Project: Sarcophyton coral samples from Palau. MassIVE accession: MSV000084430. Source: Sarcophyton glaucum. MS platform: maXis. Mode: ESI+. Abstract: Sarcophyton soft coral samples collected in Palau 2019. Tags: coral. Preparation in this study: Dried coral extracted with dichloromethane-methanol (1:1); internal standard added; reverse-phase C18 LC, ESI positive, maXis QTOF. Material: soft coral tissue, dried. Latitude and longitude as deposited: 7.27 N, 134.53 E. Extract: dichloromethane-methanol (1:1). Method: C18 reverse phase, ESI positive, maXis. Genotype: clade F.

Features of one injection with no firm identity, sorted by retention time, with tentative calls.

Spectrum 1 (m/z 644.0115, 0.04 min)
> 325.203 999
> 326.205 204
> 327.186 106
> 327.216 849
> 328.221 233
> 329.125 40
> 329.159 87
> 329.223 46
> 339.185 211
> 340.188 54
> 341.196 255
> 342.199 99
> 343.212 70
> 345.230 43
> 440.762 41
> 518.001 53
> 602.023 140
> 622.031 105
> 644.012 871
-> Reads as inorganic or metal-containing ion. A better scan would help confirm this.

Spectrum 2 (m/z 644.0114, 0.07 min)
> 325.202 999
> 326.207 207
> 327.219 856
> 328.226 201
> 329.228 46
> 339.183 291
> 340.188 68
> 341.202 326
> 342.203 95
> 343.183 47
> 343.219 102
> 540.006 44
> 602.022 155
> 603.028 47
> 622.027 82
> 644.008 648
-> Reads as inorganic or metal-containing ion. A better scan would help confirm this.

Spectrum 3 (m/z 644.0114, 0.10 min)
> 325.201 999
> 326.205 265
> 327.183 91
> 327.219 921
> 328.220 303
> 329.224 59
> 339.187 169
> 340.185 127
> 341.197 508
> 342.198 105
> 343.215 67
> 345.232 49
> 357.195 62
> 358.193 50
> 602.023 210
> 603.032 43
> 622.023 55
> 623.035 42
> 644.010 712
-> Reads as inorganic or metal-containing ion. A better scan would help confirm this.

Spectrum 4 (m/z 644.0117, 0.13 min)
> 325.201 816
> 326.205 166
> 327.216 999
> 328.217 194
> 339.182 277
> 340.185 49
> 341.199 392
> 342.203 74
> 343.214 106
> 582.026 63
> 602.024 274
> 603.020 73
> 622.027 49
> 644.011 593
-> Reads as inorganic or metal-containing ion. A better scan would help confirm this.

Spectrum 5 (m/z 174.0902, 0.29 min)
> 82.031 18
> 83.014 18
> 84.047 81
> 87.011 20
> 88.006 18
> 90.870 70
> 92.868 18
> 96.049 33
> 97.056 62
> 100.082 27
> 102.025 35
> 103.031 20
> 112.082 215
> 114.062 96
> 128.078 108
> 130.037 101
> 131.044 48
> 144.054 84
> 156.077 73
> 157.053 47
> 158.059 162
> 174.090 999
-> Formula: undetermined. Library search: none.

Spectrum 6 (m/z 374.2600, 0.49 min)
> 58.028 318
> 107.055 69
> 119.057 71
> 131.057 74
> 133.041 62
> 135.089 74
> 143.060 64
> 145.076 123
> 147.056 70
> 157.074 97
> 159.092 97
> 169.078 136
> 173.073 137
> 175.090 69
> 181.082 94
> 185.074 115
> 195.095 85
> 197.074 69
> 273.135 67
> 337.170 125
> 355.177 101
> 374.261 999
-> Fragments with one fitting formula: 145.076 C9H9N2+, 143.060 C9H7N2+. Formula: undetermined. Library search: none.

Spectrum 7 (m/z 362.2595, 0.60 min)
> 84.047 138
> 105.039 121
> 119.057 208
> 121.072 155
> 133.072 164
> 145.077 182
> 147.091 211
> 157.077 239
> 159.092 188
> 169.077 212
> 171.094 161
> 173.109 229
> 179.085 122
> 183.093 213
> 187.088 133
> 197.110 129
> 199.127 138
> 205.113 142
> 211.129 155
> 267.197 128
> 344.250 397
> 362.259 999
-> Fragments with one fitting formula: 159.092 C10H11N2+, 157.077 C10H9N2+, 147.091 C9H11N2+, 145.077 C9H9N2+. Formula: undetermined. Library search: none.

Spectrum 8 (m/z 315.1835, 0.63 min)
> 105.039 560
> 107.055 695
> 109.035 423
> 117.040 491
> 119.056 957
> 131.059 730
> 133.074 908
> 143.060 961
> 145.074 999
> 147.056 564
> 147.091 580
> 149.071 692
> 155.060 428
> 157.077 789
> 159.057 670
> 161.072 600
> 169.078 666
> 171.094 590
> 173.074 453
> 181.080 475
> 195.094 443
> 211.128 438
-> Fragments with one fitting formula: 157.077 C10H9N2+, 147.091 C9H11N2+, 143.060 C9H7N2+. Formula: undetermined. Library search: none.
